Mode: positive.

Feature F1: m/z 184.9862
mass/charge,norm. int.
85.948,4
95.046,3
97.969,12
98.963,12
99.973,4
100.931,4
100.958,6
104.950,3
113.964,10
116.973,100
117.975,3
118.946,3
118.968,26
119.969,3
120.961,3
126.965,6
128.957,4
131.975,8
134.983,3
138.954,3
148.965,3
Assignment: Likely inorganic or metal-containing ion. Retention 800 s.

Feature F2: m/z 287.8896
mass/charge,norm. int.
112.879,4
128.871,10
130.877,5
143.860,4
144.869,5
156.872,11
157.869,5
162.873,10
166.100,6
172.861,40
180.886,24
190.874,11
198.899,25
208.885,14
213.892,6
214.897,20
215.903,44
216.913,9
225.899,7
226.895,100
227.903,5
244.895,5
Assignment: Likely inorganic or metal-containing ion. Retention 803 s.

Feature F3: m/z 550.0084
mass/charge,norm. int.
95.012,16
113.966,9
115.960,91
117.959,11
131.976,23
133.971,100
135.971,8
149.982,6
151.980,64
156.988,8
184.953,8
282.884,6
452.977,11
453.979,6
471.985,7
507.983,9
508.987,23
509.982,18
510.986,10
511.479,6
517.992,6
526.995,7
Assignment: Likely inorganic or metal-containing ion. Retention 803 s.

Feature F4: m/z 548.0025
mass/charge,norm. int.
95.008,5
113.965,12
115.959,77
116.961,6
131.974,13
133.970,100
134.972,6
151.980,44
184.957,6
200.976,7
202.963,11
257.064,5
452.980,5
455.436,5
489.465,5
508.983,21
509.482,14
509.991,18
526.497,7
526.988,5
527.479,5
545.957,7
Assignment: Likely inorganic or metal-containing ion. Retention 811 s.

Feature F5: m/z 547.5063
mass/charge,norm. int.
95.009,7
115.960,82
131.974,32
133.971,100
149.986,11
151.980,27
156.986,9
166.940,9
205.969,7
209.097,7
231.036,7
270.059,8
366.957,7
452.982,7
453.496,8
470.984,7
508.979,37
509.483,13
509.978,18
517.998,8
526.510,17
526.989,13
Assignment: Likely inorganic or metal-containing ion. Retention 812 s.

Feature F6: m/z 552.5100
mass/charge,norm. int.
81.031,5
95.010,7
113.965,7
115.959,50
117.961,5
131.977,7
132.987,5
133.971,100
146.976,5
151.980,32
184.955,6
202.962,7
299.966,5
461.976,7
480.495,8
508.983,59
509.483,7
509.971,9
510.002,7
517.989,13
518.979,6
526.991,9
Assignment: Likely inorganic or metal-containing ion. Retention 826 s.

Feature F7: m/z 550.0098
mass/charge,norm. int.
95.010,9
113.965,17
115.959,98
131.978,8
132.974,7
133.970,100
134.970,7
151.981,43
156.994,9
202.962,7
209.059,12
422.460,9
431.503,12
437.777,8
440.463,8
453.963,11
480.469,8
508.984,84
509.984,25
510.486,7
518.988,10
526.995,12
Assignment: Likely inorganic or metal-containing ion. Retention 832 s.

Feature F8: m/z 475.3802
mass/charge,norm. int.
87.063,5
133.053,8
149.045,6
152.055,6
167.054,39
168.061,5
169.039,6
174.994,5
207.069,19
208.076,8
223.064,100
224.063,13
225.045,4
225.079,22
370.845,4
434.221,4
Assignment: Likely siloxane background ion. Retention 835 s.

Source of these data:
Instrument: maXis
Preparation in this study: Synthetic standards diluted 1 in 50 and analysed by LC-MS/MS on a Bruker maXis instrument.
Run type: standard
Material: cholic acid conjugated with tyrosine
Method: Bruker maXis, 1 in 50 dilution
Title: Amino Acid Conjugate Bile Acids
